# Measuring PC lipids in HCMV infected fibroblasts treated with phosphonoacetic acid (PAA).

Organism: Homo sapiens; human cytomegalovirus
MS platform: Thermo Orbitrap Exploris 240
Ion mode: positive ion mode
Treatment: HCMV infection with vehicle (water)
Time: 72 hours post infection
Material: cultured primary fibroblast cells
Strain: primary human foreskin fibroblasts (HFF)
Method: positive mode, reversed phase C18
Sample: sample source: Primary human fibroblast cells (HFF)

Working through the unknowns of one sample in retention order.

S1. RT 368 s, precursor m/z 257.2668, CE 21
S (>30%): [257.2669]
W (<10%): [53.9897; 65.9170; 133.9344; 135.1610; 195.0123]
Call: Ion formula probably C16H34NO+. What was isolated is the M+1 isotope of that ion.

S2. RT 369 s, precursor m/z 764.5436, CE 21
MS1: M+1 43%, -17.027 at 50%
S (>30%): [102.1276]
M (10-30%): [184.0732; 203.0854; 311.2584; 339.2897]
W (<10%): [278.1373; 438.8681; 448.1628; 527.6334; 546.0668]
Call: Fragment formulas: 184.0732 C5H15NO4P+, 102.1276 C6H16N+. Probably PS 34:0, C40H78NO10P, as [M+H]+. Estimated probability 0.83.

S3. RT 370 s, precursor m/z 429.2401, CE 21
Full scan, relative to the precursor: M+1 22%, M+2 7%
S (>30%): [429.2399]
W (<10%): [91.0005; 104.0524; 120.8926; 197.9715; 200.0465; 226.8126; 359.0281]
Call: Likely siloxane background ion. A better scan would help confirm this. Estimated probability 0.93.

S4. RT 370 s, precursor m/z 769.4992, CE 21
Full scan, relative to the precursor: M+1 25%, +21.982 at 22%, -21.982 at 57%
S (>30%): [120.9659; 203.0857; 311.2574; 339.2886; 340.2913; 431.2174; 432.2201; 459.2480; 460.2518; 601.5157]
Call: Ion C40H75NaO10P+, likely [M+Na]+ of C40H75O10P; structure open. Likely class: Glycerophospholipids. A better scan would help confirm this. Estimated probability 0.85.

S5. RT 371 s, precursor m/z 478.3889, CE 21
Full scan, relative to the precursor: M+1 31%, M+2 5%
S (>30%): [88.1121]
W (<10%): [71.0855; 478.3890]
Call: Ion formula probably C29H52NO4+. Likely class: Steroids and steroid derivatives. Estimated probability 0.86.

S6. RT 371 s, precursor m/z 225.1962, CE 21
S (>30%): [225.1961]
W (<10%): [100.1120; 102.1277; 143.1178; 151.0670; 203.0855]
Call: Ion formula probably C13H25N2O+. Estimated probability 0.72.
Structure candidates for C13H24N2O [M+H]+, most likely first: Dicyclohexylurea, O=C(NC1CCCCC1)NC1CCCCC1 (21%); other (79%)

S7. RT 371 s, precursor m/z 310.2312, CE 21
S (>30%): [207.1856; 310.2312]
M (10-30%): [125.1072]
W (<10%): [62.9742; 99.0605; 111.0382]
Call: Tentatively N,N'-dicyclohexylthiomorpholine-4-carboximidamide, C1CCC(N=C(NC2CCCCC2)N2CCSCC2)CC1 (C17H31N3S, [M+H]+). A better scan would help confirm this. Estimated probability 0.52.
Structure candidates for C17H31N3S [M+H]+, most likely first: N,N'-dicyclohexylthiomorpholine-4-carboximidamide, C1CCC(N=C(NC2CCCCC2)N2CCSCC2)CC1 (52%); other (48%)

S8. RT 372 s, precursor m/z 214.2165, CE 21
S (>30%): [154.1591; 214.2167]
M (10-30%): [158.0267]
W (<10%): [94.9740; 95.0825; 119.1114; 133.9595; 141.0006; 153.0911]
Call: Ion formula probably C13H28NO+. The call may need more than this one scan. Estimated probability 0.84.
